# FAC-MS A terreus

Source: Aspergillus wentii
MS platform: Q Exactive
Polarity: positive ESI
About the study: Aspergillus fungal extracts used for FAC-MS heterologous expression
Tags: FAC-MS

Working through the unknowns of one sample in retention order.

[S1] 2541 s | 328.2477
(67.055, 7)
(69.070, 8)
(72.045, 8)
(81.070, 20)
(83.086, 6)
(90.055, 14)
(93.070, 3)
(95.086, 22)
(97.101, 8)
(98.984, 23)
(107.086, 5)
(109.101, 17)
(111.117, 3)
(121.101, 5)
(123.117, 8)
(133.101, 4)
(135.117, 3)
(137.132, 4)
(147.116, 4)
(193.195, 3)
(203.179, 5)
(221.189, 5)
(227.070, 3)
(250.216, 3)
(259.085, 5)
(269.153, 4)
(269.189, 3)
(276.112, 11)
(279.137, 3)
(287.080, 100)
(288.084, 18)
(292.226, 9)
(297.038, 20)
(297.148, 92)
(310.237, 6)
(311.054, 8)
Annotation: Small ions: 123.117 C9H15+, 109.101 C8H13+, 97.101 C7H13+, 95.086 C7H11+, 90.055 C3H8NO2+. No confident formula. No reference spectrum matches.

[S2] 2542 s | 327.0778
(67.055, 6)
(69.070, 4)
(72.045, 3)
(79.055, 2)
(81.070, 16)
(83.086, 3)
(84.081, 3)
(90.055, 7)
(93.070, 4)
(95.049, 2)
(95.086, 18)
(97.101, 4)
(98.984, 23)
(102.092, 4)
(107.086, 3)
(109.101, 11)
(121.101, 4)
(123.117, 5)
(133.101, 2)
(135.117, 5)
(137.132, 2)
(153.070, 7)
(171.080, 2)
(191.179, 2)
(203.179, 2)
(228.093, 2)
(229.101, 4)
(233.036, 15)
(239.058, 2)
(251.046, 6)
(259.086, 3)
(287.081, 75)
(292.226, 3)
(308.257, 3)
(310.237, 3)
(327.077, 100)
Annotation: Small ions: 123.117 C9H15+, 109.101 C8H13+, 97.101 C7H13+, 95.086 C7H11+. No confident formula. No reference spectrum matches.

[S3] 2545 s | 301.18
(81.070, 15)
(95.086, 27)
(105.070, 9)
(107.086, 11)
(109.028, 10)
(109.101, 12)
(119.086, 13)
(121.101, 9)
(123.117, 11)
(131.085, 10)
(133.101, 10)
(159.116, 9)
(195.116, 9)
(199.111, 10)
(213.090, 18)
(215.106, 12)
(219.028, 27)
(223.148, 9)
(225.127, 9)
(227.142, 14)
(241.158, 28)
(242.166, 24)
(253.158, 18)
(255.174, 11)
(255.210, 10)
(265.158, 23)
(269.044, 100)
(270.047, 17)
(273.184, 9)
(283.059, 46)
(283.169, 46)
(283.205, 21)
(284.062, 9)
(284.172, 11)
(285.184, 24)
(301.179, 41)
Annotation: Small ions: 159.116 C12H15+, 133.101 C10H13+, 131.085 C10H11+, 123.117 C9H15+, 119.086 C9H11+, 109.101 C8H13+, 109.028 C6H5O2+, 107.086 C8H11+, 105.070 C8H9+, 95.086 C7H11+. No confident formula. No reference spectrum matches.

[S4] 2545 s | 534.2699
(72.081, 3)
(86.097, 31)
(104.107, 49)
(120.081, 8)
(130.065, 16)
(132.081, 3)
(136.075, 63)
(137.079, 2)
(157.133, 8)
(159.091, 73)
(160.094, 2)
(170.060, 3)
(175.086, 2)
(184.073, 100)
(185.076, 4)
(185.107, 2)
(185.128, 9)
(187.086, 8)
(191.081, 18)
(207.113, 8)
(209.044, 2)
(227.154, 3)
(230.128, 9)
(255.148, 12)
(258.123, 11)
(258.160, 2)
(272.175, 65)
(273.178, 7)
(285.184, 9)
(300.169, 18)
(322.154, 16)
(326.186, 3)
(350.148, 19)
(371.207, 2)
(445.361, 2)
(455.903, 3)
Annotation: Small ions: 159.091 C10H11N2+, 157.133 C8H17N2O+, 136.075 C8H10NO+, 130.065 C9H8N+, 120.081 C8H10N+, 104.107 C5H14NO+, 86.097 C5H12N+. No confident formula. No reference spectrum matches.

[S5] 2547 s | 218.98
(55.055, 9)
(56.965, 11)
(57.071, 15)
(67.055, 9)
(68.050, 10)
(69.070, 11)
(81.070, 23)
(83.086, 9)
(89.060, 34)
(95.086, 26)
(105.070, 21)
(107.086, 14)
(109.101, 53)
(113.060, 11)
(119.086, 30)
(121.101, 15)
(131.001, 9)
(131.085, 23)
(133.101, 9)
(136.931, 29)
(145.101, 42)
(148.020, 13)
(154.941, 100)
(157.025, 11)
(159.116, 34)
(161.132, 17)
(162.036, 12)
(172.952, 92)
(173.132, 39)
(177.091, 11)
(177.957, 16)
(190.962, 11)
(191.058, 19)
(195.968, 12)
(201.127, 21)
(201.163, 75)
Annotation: No confident formula. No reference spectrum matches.

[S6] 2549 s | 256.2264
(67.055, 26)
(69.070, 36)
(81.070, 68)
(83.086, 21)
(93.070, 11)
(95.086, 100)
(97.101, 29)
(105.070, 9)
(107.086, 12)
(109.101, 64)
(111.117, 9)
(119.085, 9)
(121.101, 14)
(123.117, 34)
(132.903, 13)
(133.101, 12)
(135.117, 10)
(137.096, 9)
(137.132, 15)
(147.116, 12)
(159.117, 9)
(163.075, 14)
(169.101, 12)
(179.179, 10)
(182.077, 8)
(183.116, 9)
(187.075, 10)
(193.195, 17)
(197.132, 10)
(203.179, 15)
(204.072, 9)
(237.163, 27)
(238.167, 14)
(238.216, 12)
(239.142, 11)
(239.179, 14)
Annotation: Small ions: 137.132 C10H17+, 123.117 C9H15+, 111.117 C8H15+, 109.101 C8H13+, 97.101 C7H13+, 95.086 C7H11+. No confident formula. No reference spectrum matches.

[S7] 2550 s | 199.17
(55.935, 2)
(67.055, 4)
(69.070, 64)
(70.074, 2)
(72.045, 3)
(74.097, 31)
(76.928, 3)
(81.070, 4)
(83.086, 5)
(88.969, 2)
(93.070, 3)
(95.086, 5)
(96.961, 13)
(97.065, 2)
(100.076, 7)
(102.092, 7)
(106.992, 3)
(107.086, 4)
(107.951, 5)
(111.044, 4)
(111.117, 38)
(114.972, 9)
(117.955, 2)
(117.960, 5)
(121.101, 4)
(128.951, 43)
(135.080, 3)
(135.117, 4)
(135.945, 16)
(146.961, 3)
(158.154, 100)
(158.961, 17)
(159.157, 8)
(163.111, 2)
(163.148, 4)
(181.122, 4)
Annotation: Small ions: 111.117 C8H15+, 95.086 C7H11+. No confident formula. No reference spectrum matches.

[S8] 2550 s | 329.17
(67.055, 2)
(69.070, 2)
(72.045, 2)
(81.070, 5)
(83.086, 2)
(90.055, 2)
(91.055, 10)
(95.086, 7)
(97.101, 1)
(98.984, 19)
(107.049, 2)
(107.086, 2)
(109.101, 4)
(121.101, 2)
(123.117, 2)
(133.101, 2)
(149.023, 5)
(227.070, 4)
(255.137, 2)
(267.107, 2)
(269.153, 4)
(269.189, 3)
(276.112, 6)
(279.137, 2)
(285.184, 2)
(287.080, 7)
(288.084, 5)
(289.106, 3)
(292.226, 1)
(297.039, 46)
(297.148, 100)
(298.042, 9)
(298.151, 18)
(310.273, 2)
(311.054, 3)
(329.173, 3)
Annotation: Small ions: 95.086 C7H11+, 91.055 C7H7+. No confident formula. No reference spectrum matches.

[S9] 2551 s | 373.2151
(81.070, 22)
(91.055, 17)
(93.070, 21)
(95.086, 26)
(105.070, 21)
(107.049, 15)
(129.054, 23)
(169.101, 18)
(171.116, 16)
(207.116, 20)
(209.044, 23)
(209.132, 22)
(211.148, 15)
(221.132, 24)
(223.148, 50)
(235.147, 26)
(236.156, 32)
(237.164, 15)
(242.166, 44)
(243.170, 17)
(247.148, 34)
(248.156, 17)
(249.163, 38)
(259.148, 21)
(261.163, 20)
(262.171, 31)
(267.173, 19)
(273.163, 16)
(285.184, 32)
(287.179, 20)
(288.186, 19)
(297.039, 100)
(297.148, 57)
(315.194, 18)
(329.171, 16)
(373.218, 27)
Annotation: Probably not a sample metabolite as such: calcium adduct ion, CaC17H35NO5+.

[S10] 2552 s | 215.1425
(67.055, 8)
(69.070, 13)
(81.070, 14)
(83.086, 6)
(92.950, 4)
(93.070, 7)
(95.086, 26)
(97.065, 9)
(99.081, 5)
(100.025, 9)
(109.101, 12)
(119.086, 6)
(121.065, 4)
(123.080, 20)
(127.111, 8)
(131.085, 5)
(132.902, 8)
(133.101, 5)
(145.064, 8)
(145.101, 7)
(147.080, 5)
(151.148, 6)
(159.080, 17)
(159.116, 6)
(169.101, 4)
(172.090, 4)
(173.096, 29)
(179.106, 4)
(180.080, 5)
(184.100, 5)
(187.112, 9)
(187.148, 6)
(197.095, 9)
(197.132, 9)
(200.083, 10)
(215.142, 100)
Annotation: Small ions: 173.096 C12H13O+, 169.101 C13H13+, 159.080 C11H11O+, 151.148 C11H19+, 147.080 C10H11O+, 145.101 C11H13+, 133.101 C10H13+, 131.085 C10H11+, 123.080 C8H11O+, 121.065 C8H9O+, 119.086 C9H11+, 109.101 C8H13+, 99.081 C6H11O+, 97.065 C6H9O+, 95.086 C7H11+, 93.070 C7H9+. No confident formula. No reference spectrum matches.

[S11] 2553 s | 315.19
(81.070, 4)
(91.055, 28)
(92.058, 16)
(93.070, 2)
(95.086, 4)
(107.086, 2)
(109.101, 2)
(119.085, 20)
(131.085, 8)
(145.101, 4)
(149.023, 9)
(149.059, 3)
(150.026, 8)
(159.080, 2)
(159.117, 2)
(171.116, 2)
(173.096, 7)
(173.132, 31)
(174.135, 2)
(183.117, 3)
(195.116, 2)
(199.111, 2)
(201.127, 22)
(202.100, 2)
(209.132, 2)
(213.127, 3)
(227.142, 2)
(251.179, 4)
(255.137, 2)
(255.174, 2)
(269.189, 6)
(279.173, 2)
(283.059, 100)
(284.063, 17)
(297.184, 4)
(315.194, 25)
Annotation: Small ions: 173.132 C13H17+, 131.085 C10H11+, 119.085 C9H11+, 91.055 C7H7+. No confident formula. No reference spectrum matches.

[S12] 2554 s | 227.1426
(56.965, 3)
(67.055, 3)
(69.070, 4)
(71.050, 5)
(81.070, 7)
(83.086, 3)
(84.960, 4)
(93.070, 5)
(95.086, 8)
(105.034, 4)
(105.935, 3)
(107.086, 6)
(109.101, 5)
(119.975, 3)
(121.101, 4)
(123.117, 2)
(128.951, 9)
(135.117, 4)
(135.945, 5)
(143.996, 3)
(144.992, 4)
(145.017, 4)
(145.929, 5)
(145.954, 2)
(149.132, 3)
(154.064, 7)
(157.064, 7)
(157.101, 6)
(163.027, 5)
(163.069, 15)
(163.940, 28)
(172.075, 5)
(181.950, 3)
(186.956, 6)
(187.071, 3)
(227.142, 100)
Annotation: Small ions: 157.101 C12H13+, 149.132 C11H17+, 135.117 C10H15+, 109.101 C8H13+, 107.086 C8H11+, 95.086 C7H11+, 93.070 C7H9+. No confident formula. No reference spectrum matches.

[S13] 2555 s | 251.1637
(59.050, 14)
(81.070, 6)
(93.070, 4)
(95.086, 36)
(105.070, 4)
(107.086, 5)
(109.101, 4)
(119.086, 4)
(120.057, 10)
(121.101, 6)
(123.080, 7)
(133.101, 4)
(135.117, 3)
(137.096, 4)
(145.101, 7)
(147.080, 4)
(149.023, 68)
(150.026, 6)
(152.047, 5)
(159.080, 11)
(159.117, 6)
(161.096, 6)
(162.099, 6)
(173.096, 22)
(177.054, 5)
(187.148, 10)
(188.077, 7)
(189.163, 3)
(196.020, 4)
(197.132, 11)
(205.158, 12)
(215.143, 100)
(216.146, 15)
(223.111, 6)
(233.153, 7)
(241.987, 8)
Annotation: Small ions: 159.117 C12H15+, 145.101 C11H13+, 123.080 C8H11O+, 107.086 C8H11+, 95.086 C7H11+. No confident formula. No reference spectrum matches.

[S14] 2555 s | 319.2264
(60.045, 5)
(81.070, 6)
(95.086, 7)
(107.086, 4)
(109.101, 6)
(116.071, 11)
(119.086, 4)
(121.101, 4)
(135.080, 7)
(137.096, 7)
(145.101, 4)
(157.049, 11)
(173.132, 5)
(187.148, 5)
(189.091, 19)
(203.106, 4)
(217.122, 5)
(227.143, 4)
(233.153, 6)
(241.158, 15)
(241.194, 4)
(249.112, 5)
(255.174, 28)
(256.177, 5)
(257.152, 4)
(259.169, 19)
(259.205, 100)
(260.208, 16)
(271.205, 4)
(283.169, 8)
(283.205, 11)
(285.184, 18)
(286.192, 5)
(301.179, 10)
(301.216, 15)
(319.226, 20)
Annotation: Small ions: 137.096 C9H13O+, 135.080 C9H11O+, 116.071 C5H10NO2+, 109.101 C8H13+, 95.086 C7H11+. No confident formula. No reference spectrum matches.

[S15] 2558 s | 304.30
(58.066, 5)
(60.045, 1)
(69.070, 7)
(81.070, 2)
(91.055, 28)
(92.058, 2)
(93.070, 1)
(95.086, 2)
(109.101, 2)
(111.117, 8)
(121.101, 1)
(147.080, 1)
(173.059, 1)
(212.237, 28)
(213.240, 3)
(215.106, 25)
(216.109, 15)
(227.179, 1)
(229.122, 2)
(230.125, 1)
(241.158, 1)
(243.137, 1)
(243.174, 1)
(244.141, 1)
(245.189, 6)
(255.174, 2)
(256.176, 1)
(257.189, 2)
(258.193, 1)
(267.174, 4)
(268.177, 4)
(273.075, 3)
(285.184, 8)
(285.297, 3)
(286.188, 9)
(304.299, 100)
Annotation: Small ions: 111.117 C8H15+, 109.101 C8H13+, 95.086 C7H11+, 91.055 C7H7+. No confident formula. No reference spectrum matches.

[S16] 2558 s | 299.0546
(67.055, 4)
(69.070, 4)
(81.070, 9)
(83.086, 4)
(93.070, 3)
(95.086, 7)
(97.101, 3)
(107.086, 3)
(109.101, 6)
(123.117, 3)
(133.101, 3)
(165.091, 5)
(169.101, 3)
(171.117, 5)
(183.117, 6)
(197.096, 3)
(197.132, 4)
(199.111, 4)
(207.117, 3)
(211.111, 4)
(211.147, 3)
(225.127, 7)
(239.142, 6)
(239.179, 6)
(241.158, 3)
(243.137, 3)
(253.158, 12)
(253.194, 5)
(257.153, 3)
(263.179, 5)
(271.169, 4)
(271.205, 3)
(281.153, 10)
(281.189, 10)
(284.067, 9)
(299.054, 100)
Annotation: Small ions: 97.101 C7H13+, 95.086 C7H11+, 93.070 C7H9+. No confident formula. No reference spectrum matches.
